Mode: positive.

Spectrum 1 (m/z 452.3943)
abundant, over 40%: [89.060, 133.086]
less abundant, 10 to 40%: [85.102 [C6H13+], 177.112, 239.149 [C10H23O6+], 435.368 [C24H51O6+]]
low abundance, up to 10%: [83.086, 90.064, 97.102 [C7H13+], 111.117, 134.089, 151.096 [C6H15O4+], 195.123, 240.152, 285.279, 342.309, 436.372]
Call: [M+NH4]+ of C24H50O6; probably CCCCCCCCCCCCCCOCCOCCOCCOCCOCCO or a near isomer. Class: Organooxygen compounds. Retention 5.8 min.
Ranked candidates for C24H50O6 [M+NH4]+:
- CCCCCCCCCCCCCCOCCOCCOCCOCCOCCO: 0.72
- none of these: 0.28

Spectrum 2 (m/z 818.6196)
abundant, over 40%: [89.060 [C4H9O2+], 133.086 [C6H13O3+]]
less abundant, 10 to 40%: [85.102 [C6H13+], 87.045 [C4H7O2+], 117.091 [C6H13O2+], 177.112 [C8H17O4+]]
low abundance, up to 10%: [83.086 [C6H11+], 90.064, 97.102 [C7H13+], 111.117, 131.070, 134.089, 161.117, 175.097, 211.242, 221.138 [C10H21O5+], 299.294 [C19H39O2+], 343.321, 801.592, 818.619 [precursor]]
Call: [M+NH4]+ of C41H84O14; a weak lead is CCCCCCCCCCCCCCCOCCOCCOCCOCCOCCOCCOCCOCCOCCOCCOCCOCCOCCO or something close to it. Retention 5.8 min.
Ranked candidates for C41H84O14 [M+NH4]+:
- CCCCCCCCCCCCCCCOCCOCCOCCOCCOCCOCCOCCOCCOCCOCCOCCOCCOCCO: 0.50
- none of these: 0.50

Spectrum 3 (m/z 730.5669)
abundant, over 40%: [89.060 [C4H9O2+], 133.086 [C6H13O3+]]
less abundant, 10 to 40%: [85.102 [C6H13+], 177.112 [C8H17O4+]]
low abundance, up to 10%: [83.086, 87.045 [C4H7O2+], 90.064, 97.102 [C7H13+], 99.117, 111.117, 117.091 [C6H13O2+], 131.070, 134.089, 221.138, 299.294 [C19H39O2+], 343.320, 713.541, 730.567 [precursor]]
Call: [M+NH4]+ of C37H76O12; a weak lead is CCCCCCCCCCCCCCCOCCOCCOCCOCCOCCOCCOCCOCCOCCOCCOCCO or something close to it. Retention 5.8 min.
Ranked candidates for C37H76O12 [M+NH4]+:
- CCCCCCCCCCCCCCCOCCOCCOCCOCCOCCOCCOCCOCCOCCOCCOCCO: 0.41
- none of these: 0.59

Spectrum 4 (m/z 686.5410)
abundant, over 40%: [89.060 [C4H9O2+], 133.086 [C6H13O3+]]
less abundant, 10 to 40%: [85.102 [C6H13+], 177.112 [C8H17O4+]]
low abundance, up to 10%: [83.086, 87.045 [C4H7O2+], 90.064, 97.102 [C7H13+], 99.117, 111.117, 117.091 [C6H13O2+], 131.070, 134.089, 178.115, 211.242, 221.138 [C10H21O5+], 299.294 [C19H39O2+], 343.321, 459.280, 669.515 [C35H73O11+], 670.519, 686.541 [precursor]]
Call: [M+NH4]+ of C35H72O11; a weak lead is CCCCCCCCCCCCCCCOCCOCCOCCOCCOCCOCCOCCOCCOCCOCCO or something close to it. Retention 5.9 min.
Ranked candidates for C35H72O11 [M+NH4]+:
- CCCCCCCCCCCCCCCOCCOCCOCCOCCOCCOCCOCCOCCOCCOCCO: 0.40
- none of these: 0.60

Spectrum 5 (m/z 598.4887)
abundant, over 40%: [89.060, 133.086]
less abundant, 10 to 40%: [85.102 [C6H13+], 177.112]
low abundance, up to 10%: [83.086, 87.045 [C4H7O2+], 90.063, 97.102 [C7H13+], 99.117, 111.117, 117.091 [C6H13O2+], 131.070, 134.089, 211.242, 221.138, 283.175, 299.294 [C19H39O2+], 343.320, 371.227 [C16H35O9+], 372.231, 581.462 [C31H65O9+], 582.466]
Call: [M+NH4]+ of C31H64O9; a weak lead is CCCCCCCCCCCCCCCOCCOCCOCCOCCOCCOCCOCCOCCO or something close to it. Class: Organooxygen compounds. Retention 5.9 min.
Ranked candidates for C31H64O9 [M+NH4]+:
- CCCCCCCCCCCCCCCOCCOCCOCCOCCOCCOCCOCCOCCO: 0.68
- none of these: 0.32

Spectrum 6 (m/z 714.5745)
abundant, over 40%: [89.060, 133.086]
less abundant, 10 to 40%: [85.102 [C6H13+], 87.045 [C4H7O2+], 117.091 [C6H13O2+], 177.112, 714.574 [precursor]]
low abundance, up to 10%: [81.070 [C6H9+], 83.086 [C6H11+], 85.077, 90.064, 97.102 [C7H13+], 99.118, 103.039 [C4H7O3+], 111.117 [C8H15+], 131.072, 221.139, 283.263 [C18H35O2+], 299.299, 447.349, 459.280, 619.441]
Call: Tentative composition C37H80NO11+. This scan alone may not settle the call. Retention 5.9 min.
Ranked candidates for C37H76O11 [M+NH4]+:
- CCCCCCCCCCCCCCOCC(C)OCC(C)OCC(C)OCCOCCOCCOCCOCCOCCOCCO: 0.11
- CCCCCCCCCCCCCOCC(C)OCC(C)OCC(C)OCC(C)OCCOCCOCCOCCOCCOCCO: 0.05
- none of these: 0.84

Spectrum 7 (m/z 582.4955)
abundant, over 40%: [87.045 [C4H7O2+], 89.060, 133.086]
less abundant, 10 to 40%: [85.102 [C6H13+], 177.112, 582.496 [precursor]]
low abundance, up to 10%: [83.086 [C6H11+], 90.064, 97.102 [C7H13+], 111.117, 117.091 [C6H13O2+], 131.070 [C6H11O3+], 134.089, 221.138, 283.175, 283.263, 327.201 [C14H31O8+], 371.228, 447.346, 537.436 [C29H61O8+], 538.439, 567.447]
Call: C31H68NO8+; most likely C31H64O8 as [M+NH4]+. No structure assigned. Retention 5.9 min.
Ranked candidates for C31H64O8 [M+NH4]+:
- CCCCCCCCCCCCCCCCCOCCOCCOCCOCCOCCOCCOCCO: 0.46
- none of these: 0.54

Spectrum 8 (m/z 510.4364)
abundant, over 40%: [89.060, 133.086]
less abundant, 10 to 40%: [85.102 [C6H13+], 177.112, 283.175 [C12H27O7+], 493.410 [C27H57O7+]]
low abundance, up to 10%: [83.086, 87.045, 90.063, 97.102 [C7H13+], 111.117, 117.091, 134.089, 195.123, 239.149, 284.178, 299.294, 494.413]
Call: [M+NH4]+ of C27H56O7; a weak lead is CCCCCCCCCCCCCCCOCCOCCOCCOCCOCCOCCO or something close to it. Class: Organooxygen compounds. Retention 5.9 min.
Ranked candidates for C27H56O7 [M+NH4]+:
- CCCCCCCCCCCCCCCOCCOCCOCCOCCOCCOCCO: 0.51
- none of these: 0.49

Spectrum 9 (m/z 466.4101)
abundant, over 40%: [89.060, 133.086]
less abundant, 10 to 40%: [85.102 [C6H13+], 177.112, 239.149 [C10H23O6+], 449.383 [C25H53O6+]]
low abundance, up to 10%: [83.086, 90.063, 97.102, 107.071, 111.117, 134.089, 151.097 [C6H15O4+], 195.123 [C8H19O5+], 240.152, 299.294, 450.387]
Call: [M+NH4]+ of C25H52O6; a weak lead is CCCCCCCCCCCCCCCOCCOCCOCCOCCOCCO or something close to it. Class: Organooxygen compounds. Retention 5.9 min.
Ranked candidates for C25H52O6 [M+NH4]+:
- CCCCCCCCCCCCCCCOCCOCCOCCOCCOCCO: 0.54
- none of these: 0.46

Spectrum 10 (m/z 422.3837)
abundant, over 40%: [89.060, 133.086, 195.123 [C8H19O5+]]
less abundant, 10 to 40%: [85.102 [C6H13+], 405.357 [C23H49O5+]]
low abundance, up to 10%: [83.086, 90.064, 97.102, 107.071 [C4H11O3+], 134.089, 151.097 [C6H15O4+], 177.112, 196.126, 406.361]
Call: [M+NH4]+ of C23H48O5; a weak lead is 2-[2-[2-(2-pentadecoxyethoxy)ethoxy]ethoxy]ethanol, CCCCCCCCCCCCCCCOCCOCCOCCOCCO or something close to it. Retention 5.9 min.
Ranked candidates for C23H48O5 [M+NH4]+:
- 2-[2-[2-(2-pentadecoxyethoxy)ethoxy]ethoxy]ethanol, CCCCCCCCCCCCCCCOCCOCCOCCOCCO: 0.53
- none of these: 0.47

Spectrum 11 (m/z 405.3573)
abundant, over 40%: [89.060, 133.086]
less abundant, 10 to 40%: [85.102 [C6H13+], 195.123 [C8H19O5+], 325.271]
low abundance, up to 10%: [83.086, 87.045, 90.064, 97.102, 107.071 [C4H11O3+], 111.117, 134.089, 151.097 [C6H15O4+], 177.112, 196.126, 326.275, 343.194, 405.357 [precursor]]
Call: [M+H]+ of C23H48O5; a weak lead is 2-[2-[2-(2-pentadecoxyethoxy)ethoxy]ethoxy]ethanol, CCCCCCCCCCCCCCCOCCOCCOCCOCCO or something close to it. Class: Organooxygen compounds. Retention 5.9 min.
Ranked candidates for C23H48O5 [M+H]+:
- 2-[2-[2-(2-pentadecoxyethoxy)ethoxy]ethoxy]ethanol, CCCCCCCCCCCCCCCOCCOCCOCCOCCO: 0.68
- none of these: 0.32

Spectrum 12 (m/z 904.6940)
abundant, over 40%: [115.112 [C7H15O+], 117.091 [C6H13O2+], 173.154 [C10H21O2+]]
less abundant, 10 to 40%: [87.045 [C4H7O2+], 89.060 [C4H9O2+], 101.097 [C6H13O+], 133.086 [C6H13O3+], 231.195 [C13H27O3+], 447.346 [C28H47O4+]]
low abundance, up to 10%: [85.102 [C6H13+], 97.102 [C7H13+], 99.081, 115.076 [C6H11O2+], 116.115, 118.096, 159.138, 174.157, 175.133 [C9H19O3+], 177.112 [C8H17O4+], 233.175 [C12H25O4+], 448.350, 904.693 [precursor]]
Call: Tentative composition C46H98NO15+. Retention 5.9 min.
Ranked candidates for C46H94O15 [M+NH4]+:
- CCCCOCC(C)OCC(C)OCC(C)OCC(C)OCC(C)OCC(C)OCC(C)OCC(C)OCC(C)OCC(C)OCC(C)OCC(C)OCC(C)OCC(C)O: 0.43
- CCCCOC(C)COC(C)COC(C)COC(C)COC(C)COC(C)COC(C)COC(C)COC(C)COC(C)COC(C)COC(C)COC(C)COC(C)CO: 0.09
- none of these: 0.48

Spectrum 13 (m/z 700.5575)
abundant, over 40%: [89.060 [C4H9O2+], 133.086 [C6H13O3+]]
less abundant, 10 to 40%: [85.102 [C6H13+], 177.112 [C8H17O4+]]
low abundance, up to 10%: [87.045 [C4H7O2+], 90.063, 99.117, 107.071, 117.091 [C6H13O2+], 131.070, 134.089, 178.116, 221.138 [C10H21O5+], 225.258, 283.175, 447.346, 459.280 [C20H43O11+], 683.529, 700.561 [precursor]]
Call: [M+NH4]+ of C36H74O11; a weak lead is CCCCCCCCCCCCCCCCOCCOCCOCCOCCOCCOCCOCCOCCOCCOCCO or something close to it. Class: Organooxygen compounds. Retention 5.9 min.
Ranked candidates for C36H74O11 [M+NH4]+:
- CCCCCCCCCCCCCCCCOCCOCCOCCOCCOCCOCCOCCOCCOCCOCCO: 0.51
- none of these: 0.49

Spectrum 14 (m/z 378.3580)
abundant, over 40%: [89.060, 151.097 [C6H15O4+]]
less abundant, 10 to 40%: [85.102 [C6H13+], 133.086, 361.331 [C21H45O4+]]
low abundance, up to 10%: [83.086, 90.063, 97.102 [C7H13+], 107.071 [C4H11O3+], 134.090, 152.100, 362.336]
Call: [M+NH4]+ of C21H44O4; a weak lead is 2-[2-(2-pentadecoxyethoxy)ethoxy]ethanol, CCCCCCCCCCCCCCCOCCOCCOCCO or something close to it. Retention 5.9 min.
Ranked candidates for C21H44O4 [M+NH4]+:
- 2-[2-(2-pentadecoxyethoxy)ethoxy]ethanol, CCCCCCCCCCCCCCCOCCOCCOCCO: 0.66
- none of these: 0.34

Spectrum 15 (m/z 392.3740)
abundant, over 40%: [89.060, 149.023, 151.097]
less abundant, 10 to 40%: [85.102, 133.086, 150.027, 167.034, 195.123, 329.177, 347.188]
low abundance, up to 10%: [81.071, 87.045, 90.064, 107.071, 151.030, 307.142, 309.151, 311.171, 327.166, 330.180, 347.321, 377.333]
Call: C22H50NO4+; most likely C22H46O4 as [M+NH4]+. No structure assigned. Retention 6.0 min.

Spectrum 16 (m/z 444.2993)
abundant, over 40%: [89.060 [C4H9O2+], 151.097 [C6H15O4+], 347.315 [C20H43O4+]]
less abundant, 10 to 40%: [85.102 [C6H13+], 133.086 [C6H13O3+], 348.319]
low abundance, up to 10%: [90.063, 97.102, 107.071 [C4H11O3+], 134.089, 152.100, 285.278]
Call: [M+NH4]+ of C20H42O7S; probably 2-[2-(2-tetradecoxyethoxy)ethoxy]ethyl hydrogen sulfate, CCCCCCCCCCCCCCOCCOCCOCCOS(=O)(=O)O or a near isomer. Class: Organic sulfuric acids and derivatives. Retention 6.0 min.
Ranked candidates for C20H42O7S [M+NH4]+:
- 2-[2-(2-tetradecoxyethoxy)ethoxy]ethyl hydrogen sulfate, CCCCCCCCCCCCCCOCCOCCOCCOS(=O)(=O)O: 0.72
- none of these: 0.28

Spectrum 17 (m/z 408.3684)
abundant, over 40%: [89.060, 133.086, 195.123 [C8H19O5+]]
less abundant, 10 to 40%: [85.102 [C6H13+], 177.112, 391.342 [C22H47O5+], 392.345]
low abundance, up to 10%: [83.086, 90.064, 97.102, 107.071 [C4H11O3+], 134.089, 151.097 [C6H15O4+], 196.126, 285.279]
Call: [M+NH4]+ of C22H46O5; a weak lead is 2-[2-[2-(2-tetradecoxyethoxy)ethoxy]ethoxy]ethanol, CCCCCCCCCCCCCCOCCOCCOCCOCCO or something close to it. Class: Organooxygen compounds. Retention 6.0 min.
Ranked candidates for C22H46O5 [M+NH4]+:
- 2-[2-[2-(2-tetradecoxyethoxy)ethoxy]ethoxy]ethanol, CCCCCCCCCCCCCCOCCOCCOCCOCCO: 0.69
- none of these: 0.31

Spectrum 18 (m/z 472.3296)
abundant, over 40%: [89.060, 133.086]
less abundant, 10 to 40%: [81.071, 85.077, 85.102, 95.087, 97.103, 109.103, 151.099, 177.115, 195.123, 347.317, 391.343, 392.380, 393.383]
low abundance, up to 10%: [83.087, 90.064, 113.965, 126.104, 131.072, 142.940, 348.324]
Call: By mass alone: 133.086 C6H13O3+, 89.060 C4H9O2+, 85.102 C6H13+. Retention 6.0 min.

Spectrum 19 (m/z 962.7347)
abundant, over 40%: [115.112 [C7H15O+], 117.091 [C6H13O2+], 173.154 [C10H21O2+]]
less abundant, 10 to 40%: [89.060 [C4H9O2+], 174.157, 227.201 [C14H27O2+], 447.346 [C28H47O4+]]
low abundance, up to 10%: [85.103, 87.045 [C4H7O2+], 97.103, 101.097 [C6H13O+], 115.076 [C6H11O2+], 116.117, 133.086 [C6H13O3+], 159.140, 175.133 [C9H19O3+], 177.115, 231.196 [C13H27O3+], 233.178, 311.300, 413.323, 962.742 [precursor]]
Call: Tentative composition C49H104NO16+. Retention 6.0 min.
Ranked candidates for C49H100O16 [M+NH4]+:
- CCCCOCC(C)OCC(C)OCC(C)OCC(C)OCC(C)OCC(C)OCC(C)OCC(C)OCC(C)OCC(C)OCC(C)OCC(C)OCC(C)OCC(C)OCC(C)O (in silico): 0.13
- none of these: 0.87

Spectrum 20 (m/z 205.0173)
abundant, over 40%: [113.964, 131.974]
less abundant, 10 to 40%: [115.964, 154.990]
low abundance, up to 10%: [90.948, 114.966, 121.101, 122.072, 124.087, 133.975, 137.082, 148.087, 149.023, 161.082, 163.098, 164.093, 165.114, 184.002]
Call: Probably not a sample metabolite as such: iron adduct ion, FeC7H9N4+. Retention 6.0 min.

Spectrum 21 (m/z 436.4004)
abundant, over 40%: [89.060, 133.086, 195.123 [C8H19O5+], 391.342 [C22H47O5+]]
less abundant, 10 to 40%: [85.102 [C6H13+], 177.112, 392.345, 436.400 [precursor]]
low abundance, up to 10%: [83.086, 87.045, 90.064, 97.102 [C7H13+], 107.071 [C4H11O3+], 111.117, 134.089, 151.097 [C6H15O4+], 196.126, 239.149, 285.279, 393.349, 419.374 [C24H51O5+], 421.352]
Call: [M+NH4]+ of C24H50O5; a weak lead is 2-[2-[2-(2-hexadecoxyethoxy)ethoxy]ethoxy]ethanol, CCCCCCCCCCCCCCCCOCCOCCOCCOCCO or something close to it. Retention 6.0 min.
Ranked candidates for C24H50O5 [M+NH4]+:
- 2-[2-[2-(2-hexadecoxyethoxy)ethoxy]ethoxy]ethanol, CCCCCCCCCCCCCCCCOCCOCCOCCOCCO: 0.44
- none of these: 0.56

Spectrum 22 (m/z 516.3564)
abundant, over 40%: [89.060 [C4H9O2+], 391.342 [C22H47O5+], 436.400]
less abundant, 10 to 40%: [133.086 [C6H13O3+], 195.123 [C8H19O5+], 392.342, 437.403]
low abundance, up to 10%: [85.077, 85.102 [C6H13+], 90.064, 107.071, 126.103, 128.082, 151.097, 177.112 [C8H17O4+], 196.126, 285.278, 361.193, 393.344, 417.255, 438.407, 473.318]
Call: Tentative composition C24H54NO8S+. The call may need more than this one scan. Retention 6.0 min.

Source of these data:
Sample origin: Homo sapiens
MS platform: Q Exactive
Preparation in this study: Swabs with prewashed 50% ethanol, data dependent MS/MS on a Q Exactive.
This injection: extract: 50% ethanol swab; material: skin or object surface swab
Dataset: MS Group 4 Person 4.1 through 4.4
